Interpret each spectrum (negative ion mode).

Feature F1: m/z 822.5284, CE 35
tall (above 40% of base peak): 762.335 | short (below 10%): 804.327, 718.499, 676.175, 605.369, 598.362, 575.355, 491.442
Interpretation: Best ion formula, uncertain: C45H77NO10P-. Some main peaks are unassigned, so the spectrum may be mixed. RT 72.9 min.

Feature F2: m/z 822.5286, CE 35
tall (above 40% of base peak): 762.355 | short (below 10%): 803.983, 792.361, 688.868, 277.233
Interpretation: Best ion formula, uncertain: C45H77NO10P-. Some main peaks are unassigned, so the spectrum may be mixed. RT 71.5 min.

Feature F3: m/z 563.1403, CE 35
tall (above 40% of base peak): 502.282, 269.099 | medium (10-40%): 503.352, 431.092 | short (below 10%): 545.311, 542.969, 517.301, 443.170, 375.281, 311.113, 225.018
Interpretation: Best ion formula, uncertain: C26H27O14-. Some main peaks are unassigned, so the spectrum may be mixed. RT 77.3 min.

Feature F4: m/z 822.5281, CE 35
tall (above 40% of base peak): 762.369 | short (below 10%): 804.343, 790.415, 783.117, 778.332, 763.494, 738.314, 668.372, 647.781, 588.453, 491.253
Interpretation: Best ion formula, uncertain: C45H77NO10P-. Some main peaks are unassigned, so the spectrum may be mixed. RT 70.2 min.

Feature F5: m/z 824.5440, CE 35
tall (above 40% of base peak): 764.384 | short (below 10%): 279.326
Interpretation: Best ion formula, uncertain: C45H79NO10P-. A better scan would help confirm this. Some main peaks are unassigned, so the spectrum may be mixed. RT 76.5 min.

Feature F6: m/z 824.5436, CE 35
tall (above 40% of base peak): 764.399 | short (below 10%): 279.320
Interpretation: Best ion formula, uncertain: C45H79NO10P-. A better scan would help confirm this. Some main peaks are unassigned, so the spectrum may be mixed. RT 75.4 min.

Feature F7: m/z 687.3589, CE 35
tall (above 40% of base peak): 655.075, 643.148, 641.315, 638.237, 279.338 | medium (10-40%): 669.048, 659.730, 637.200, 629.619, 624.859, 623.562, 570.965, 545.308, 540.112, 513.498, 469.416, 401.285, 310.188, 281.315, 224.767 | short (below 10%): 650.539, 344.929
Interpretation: Best ion formula, uncertain: C34H55O14-. Some main peaks are unassigned, so the spectrum may be mixed. RT 71.1 min.

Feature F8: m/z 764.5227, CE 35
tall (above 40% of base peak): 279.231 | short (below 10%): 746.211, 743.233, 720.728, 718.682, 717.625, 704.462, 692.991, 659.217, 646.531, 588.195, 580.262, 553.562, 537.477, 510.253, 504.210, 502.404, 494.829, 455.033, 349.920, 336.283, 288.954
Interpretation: Best ion formula, uncertain: C43H75NO8P-. RT 72.6 min.

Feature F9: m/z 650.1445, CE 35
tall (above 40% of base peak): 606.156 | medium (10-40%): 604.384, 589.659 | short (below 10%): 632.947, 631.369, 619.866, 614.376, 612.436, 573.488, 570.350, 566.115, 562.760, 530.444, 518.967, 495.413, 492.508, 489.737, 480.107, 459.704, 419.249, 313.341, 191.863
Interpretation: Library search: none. Tentative formulas, best first: C20H33N3O19P-, score 0.44. Mass differences fit CO2 to 606.156. The spectrum may be mixed. RT 73.0 min.

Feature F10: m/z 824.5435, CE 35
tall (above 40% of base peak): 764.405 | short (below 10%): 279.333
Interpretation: Best ion formula, uncertain: C45H79NO10P-. A better scan would help confirm this. Some main peaks are unassigned, so the spectrum may be mixed. RT 71.3 min.

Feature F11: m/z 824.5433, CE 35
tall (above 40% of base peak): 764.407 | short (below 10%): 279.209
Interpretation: Best ion formula, uncertain: C45H79NO10P-. A better scan would help confirm this. Some main peaks are unassigned, so the spectrum may be mixed. RT 70.7 min.

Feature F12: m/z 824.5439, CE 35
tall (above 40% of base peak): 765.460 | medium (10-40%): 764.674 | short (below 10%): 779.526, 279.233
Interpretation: Best ion formula, uncertain: C45H79NO10P-. RT 72.9 min.

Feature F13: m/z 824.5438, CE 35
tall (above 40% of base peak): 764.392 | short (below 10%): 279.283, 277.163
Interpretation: Best ion formula, uncertain: C45H79NO10P-. A better scan would help confirm this. Some main peaks are unassigned, so the spectrum may be mixed. RT 72.4 min.

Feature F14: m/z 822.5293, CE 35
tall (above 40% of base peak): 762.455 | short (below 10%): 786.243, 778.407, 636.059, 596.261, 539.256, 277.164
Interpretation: Best ion formula, uncertain: C45H77NO10P-. RT 76.9 min.

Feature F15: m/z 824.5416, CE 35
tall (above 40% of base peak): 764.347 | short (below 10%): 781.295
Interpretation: Best ion formula, uncertain: C45H79NO10P-. A better scan would help confirm this. Some main peaks are unassigned, so the spectrum may be mixed. RT 73.6 min.

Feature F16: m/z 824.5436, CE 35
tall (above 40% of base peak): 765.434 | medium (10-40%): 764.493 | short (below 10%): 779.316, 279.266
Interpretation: Best ion formula, uncertain: C45H79NO10P-. Some main peaks are unassigned, so the spectrum may be mixed. RT 75.8 min.

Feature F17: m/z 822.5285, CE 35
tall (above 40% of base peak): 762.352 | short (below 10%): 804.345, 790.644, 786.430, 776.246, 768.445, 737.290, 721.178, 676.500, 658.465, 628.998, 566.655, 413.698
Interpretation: Best ion formula, uncertain: C45H77NO10P-. Some main peaks are unassigned, so the spectrum may be mixed. RT 75.0 min.

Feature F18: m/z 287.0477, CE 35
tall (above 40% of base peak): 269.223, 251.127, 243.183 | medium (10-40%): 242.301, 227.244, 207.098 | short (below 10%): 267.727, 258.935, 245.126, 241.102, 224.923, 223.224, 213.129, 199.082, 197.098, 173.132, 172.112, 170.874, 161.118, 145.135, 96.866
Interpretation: Best ion formula, uncertain: C16H12ClO3-. This ion alone may not settle the call. Some main peaks are unassigned, so the spectrum may be mixed. RT 73.9 min.

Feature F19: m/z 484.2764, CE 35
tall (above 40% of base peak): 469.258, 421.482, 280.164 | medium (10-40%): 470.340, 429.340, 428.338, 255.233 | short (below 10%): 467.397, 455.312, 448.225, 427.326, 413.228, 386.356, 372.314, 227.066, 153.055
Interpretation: Best ion formula, uncertain: C22H44O9P-. The selected precursor is its M+1 isotope peak. RT 77.3 min.

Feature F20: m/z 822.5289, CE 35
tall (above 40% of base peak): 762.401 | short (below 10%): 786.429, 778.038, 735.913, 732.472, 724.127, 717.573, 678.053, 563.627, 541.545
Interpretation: Best ion formula, uncertain: C45H77NO10P-. Some main peaks are unassigned, so the spectrum may be mixed. RT 72.3 min.

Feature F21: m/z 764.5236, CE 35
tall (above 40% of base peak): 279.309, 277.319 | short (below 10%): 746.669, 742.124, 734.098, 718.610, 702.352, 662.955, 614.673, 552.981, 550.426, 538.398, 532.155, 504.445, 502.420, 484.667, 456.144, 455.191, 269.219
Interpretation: Best ion formula, uncertain: C43H75NO8P-. This ion alone may not settle the call. Some main peaks are unassigned, so the spectrum may be mixed. RT 76.9 min.

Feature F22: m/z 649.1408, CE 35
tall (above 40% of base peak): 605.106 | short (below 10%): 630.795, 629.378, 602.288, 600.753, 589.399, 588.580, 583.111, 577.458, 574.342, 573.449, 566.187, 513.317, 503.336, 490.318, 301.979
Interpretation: Best ion formula, uncertain: C29H29O17-. A better scan would help confirm this. Some main peaks are unassigned, so the spectrum may be mixed. RT 74.9 min.

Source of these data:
Listed for the study as a whole: Petroselinum crispum, blank sample
MS platform: LTQ-FT (Thermo Fisher Scientific)
This injection: cultivar: Paramount; treatment: greenhouse grown, 34S labeled; tissue: shoot; organism: Petroselinum crispum
Dataset: LC-MS analysis of parsley
Accession: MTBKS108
